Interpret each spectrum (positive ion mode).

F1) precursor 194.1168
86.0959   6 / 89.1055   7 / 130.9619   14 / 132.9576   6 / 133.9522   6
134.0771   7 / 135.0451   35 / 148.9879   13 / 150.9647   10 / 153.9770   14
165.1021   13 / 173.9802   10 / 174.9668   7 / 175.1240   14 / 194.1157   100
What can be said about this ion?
Tentative composition C11H16NO2+. This scan alone may not settle the call. Elutes at 95 s.

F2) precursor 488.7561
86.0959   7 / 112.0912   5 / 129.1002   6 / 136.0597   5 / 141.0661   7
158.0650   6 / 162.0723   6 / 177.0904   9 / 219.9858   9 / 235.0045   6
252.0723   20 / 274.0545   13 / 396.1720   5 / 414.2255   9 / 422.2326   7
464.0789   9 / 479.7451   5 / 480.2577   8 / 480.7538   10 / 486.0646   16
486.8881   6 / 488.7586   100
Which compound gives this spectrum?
Small ions: 86.0959 C5H12N+. Formula: undetermined. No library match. Elutes at 95 s.

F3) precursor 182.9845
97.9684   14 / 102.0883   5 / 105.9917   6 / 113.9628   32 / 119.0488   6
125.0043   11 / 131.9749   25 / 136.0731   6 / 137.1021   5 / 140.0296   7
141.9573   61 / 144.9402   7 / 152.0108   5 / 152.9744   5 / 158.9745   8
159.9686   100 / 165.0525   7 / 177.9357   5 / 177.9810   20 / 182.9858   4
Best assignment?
Likely inorganic or metal-containing ion. Estimated probability 0.80. Elutes at 95 s.

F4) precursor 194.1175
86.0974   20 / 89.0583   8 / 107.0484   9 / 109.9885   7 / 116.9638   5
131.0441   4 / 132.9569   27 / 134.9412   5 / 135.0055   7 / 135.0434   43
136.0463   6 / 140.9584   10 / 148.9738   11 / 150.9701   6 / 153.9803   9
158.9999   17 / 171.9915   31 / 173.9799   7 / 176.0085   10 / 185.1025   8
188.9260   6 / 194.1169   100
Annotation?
Tentative composition C11H16NO2+. Elutes at 96 s.

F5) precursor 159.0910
84.0437   1 / 91.0521   1 / 95.9722   1 / 97.9698   2 / 115.0548   6
117.0595   7 / 118.0641   1 / 125.0057   1 / 130.0658   8 / 132.0473   2
132.0793   20 C9H10N+ loss of HCN / 133.0816   2 / 134.0139   1 / 135.0044   2 / 142.0642   10 C10H8N+ loss of NH3
143.0722   2 C10H9N+• / 159.0908   100 precursor
Which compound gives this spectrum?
Likely formula C10H10N2 ([M+H]+, ion C10H11N2+). This scan alone may not settle the call. Estimated probability 0.87. Elutes at 104 s.
Possible structures for C10H10N2 [M+H]+ (probability): 0.35 1,2,3,4-tetrahydropyrrolo[2,3-b]indole, c1ccc2c3c([nH]c2c1)NCC3 | 0.09 3-(aziridin-2-yl)-1H-indole, c1ccc2c(C3CN3)c[nH]c2c1 | 0.06 2-(1H-indol-3-yl)ethanimine, N=CCc1c[nH]c2ccccc12 | 0.50 something else

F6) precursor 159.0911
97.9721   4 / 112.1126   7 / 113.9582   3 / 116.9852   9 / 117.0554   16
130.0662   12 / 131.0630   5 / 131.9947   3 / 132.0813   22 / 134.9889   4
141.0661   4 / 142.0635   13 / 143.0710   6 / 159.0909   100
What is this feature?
Likely formula C10H10N2 ([M+H]+, ion C10H11N2+). Elutes at 106 s.

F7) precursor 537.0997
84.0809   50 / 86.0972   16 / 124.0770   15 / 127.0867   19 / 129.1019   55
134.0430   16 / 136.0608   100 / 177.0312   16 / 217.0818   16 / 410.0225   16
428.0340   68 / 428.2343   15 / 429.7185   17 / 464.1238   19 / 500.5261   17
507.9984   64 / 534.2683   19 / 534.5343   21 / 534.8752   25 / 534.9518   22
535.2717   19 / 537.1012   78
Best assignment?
Small ions: 129.1019 C6H13N2O+, 127.0867 C6H11N2O+, 84.0809 C5H10N+. Formula: undetermined. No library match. Elutes at 108 s.

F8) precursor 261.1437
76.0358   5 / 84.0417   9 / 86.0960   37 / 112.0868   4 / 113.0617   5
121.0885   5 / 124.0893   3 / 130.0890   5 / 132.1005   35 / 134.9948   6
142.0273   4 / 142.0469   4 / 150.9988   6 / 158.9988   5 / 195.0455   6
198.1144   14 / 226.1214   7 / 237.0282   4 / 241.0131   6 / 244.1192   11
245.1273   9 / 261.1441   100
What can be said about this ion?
Likely formula C11H20N2O5 ([M+H]+, ion C11H21N2O5+). Elutes at 109 s.

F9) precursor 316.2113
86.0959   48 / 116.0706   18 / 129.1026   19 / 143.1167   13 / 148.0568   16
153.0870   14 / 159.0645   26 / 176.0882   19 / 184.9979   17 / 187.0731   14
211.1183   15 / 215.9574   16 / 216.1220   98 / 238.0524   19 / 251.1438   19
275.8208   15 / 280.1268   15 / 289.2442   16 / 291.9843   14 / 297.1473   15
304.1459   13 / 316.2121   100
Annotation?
Likely formula C16H29NO5 ([M+H]+, ion C16H30NO5+). Elutes at 111 s.

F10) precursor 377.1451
86.0949   5 / 120.0815   2 / 129.0984   3 / 149.1055   2 / 149.8177   2
172.0856   9 C10H10N3+ / 188.0690   3 C11H10NO2+ / 189.1172   2 / 198.0618   3 C8H10N2O4+• / 205.0967   3 C11H13N2O2+
216.0756   8 C11H10N3O2+ / 243.0863   26 / 244.0882   2 / 247.0768   2 / 253.0909   2 C10H13N4O4+
261.0979   2 C12H13N4O3+ / 316.1208   2 / 346.6530   2 / 369.8797   2 / 370.3405   2
375.2081   2 / 377.1443   100 precursor
What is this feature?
Tentatively Riboflavin, Cc1cc2nc3c(=O)[nH]c(=O)nc-3n(CC(O)C(O)C(O)CO)c2cc1C (C17H20N4O6, [M+H]+). Class: Pteridines and derivatives. Estimated probability 0.56. Elutes at 116 s.
Possible structures for C17H20N4O6 [M+H]+ (probability): 0.56 Riboflavin, Cc1cc2nc3c(=O)[nH]c(=O)nc-3n(CC(O)C(O)C(O)CO)c2cc1C | 0.10 Cc1ccc2c(nc3c(=O)[nH]c(=O)nc-3n2CC(O)C(O)C(O)CO)c1C | 0.03 Cc1cc2nc3c(=O)n(O)c(=O)nc-3n(CC(O)C(O)CCO)c2cc1C (in silico) | 0.31 something else

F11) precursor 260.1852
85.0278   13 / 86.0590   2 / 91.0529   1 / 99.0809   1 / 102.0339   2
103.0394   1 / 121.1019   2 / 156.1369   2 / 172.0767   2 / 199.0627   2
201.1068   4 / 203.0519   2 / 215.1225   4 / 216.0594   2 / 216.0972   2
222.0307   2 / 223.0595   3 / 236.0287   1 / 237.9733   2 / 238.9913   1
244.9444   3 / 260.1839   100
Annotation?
Composition C13H26NO4+; not identified further. Elutes at 128 s.

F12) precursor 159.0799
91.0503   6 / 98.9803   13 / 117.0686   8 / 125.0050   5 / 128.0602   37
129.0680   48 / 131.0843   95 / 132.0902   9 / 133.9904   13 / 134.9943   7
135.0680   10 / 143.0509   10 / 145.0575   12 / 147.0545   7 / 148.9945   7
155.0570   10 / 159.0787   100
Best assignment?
Composition C11H11O+; not identified further. This scan alone may not settle the call. Elutes at 132 s.

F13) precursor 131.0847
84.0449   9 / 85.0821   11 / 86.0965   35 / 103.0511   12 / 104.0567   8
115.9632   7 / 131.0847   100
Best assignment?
Formula: undetermined. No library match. Elutes at 132 s.

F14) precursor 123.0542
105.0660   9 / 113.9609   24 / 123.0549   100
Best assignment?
Tentative composition C6H7N2O+. This scan alone may not settle the call. Elutes at 134 s.

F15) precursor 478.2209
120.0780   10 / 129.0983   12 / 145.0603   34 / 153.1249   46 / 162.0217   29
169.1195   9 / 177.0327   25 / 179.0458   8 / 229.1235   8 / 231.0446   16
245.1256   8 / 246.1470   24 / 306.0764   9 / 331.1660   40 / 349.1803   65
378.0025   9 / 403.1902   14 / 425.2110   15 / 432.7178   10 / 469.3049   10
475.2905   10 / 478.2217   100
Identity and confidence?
Formula: undetermined. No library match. Elutes at 135 s.

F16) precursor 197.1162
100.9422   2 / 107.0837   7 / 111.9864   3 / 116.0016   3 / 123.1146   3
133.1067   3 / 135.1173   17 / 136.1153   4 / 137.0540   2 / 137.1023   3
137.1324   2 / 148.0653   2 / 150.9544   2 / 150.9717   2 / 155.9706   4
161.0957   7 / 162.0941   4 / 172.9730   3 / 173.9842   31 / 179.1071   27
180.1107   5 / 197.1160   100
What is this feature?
Composition C11H17O3+; not identified further. This scan alone may not settle the call. Elutes at 136 s.

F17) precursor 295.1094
85.0088   3 / 102.0365   29 C4H8NS+ / 120.0805   17 C8H10N+ / 125.0286   3 C6H7NS+• / 146.0616   3
166.0139   3 / 166.0845   23 C9H12NO2+ / 168.0873   3 / 187.1003   3 / 192.1025   8
193.0930   5 / 206.0676   9 C10H10N2O3+• / 207.0670   3 / 208.0633   3 / 230.9408   3
234.0713   4 C13H14O2S+• / 240.0561   4 C10H12N2O3S+• / 249.0000   3 / 249.1041   10 C13H17N2OS+ loss of CH2O2 / 252.0615   4
274.0161   3 / 295.1114   100 precursor
What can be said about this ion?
Likely formula C14H18N2O3S ([M+H]+, ion C14H19N2O3S+). This scan alone may not settle the call. Estimated probability 0.71. Elutes at 139 s.

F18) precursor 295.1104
84.0435   2 C4H6NO+ / 85.0104   9 C4H5S+ / 102.0377   10 C4H8NS+ / 104.0348   2 / 120.0793   19 C8H10N+
146.0643   3 / 146.0963   5 C10H12N+ / 166.0852   15 C9H12NO2+ / 178.0690   3 / 192.0998   15
193.1013   4 / 197.9845   2 / 199.9683   3 / 206.0642   7 / 214.9810   2
223.1029   3 C12H17NOS+• / 249.1069   9 / 257.0221   2 / 270.8863   2 / 278.0798   2
279.2156   3 / 295.1108   100 precursor
What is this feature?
Likely formula C14H18N2O3S ([M+H]+, ion C14H19N2O3S+). This scan alone may not settle the call. Estimated probability 0.75. Elutes at 140 s.

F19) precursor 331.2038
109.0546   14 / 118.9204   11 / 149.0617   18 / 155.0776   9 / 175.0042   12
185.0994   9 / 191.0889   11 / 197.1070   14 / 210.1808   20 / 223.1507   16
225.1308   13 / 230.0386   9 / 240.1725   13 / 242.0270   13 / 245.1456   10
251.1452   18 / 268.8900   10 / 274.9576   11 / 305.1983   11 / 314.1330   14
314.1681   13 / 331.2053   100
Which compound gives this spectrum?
Composition C16H31N2O3S+; not identified further. This scan alone may not settle the call. Elutes at 146 s.

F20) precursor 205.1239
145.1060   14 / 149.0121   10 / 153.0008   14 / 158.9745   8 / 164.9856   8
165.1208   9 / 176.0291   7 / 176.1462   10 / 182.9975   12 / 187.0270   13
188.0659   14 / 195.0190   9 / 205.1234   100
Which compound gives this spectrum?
Tentative composition C10H21O2S+. This scan alone may not settle the call. Elutes at 148 s.

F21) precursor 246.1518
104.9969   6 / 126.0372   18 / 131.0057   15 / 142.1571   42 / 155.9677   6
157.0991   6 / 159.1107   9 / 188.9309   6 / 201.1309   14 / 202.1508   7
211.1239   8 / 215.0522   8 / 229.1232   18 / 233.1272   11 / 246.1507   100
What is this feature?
Tentative composition C12H24NO2S+. This scan alone may not settle the call. Elutes at 169 s.

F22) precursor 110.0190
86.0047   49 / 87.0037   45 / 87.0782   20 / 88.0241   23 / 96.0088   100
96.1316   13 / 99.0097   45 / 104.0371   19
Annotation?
Likely magnesium adduct ion: MgC2H7O2Na+. This scan alone may not settle the call. Estimated probability 0.80. Elutes at 181 s.

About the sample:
Organism: Mus musculus
Acquired on: maXis
Title: CalTech murine model autism study
Keywords: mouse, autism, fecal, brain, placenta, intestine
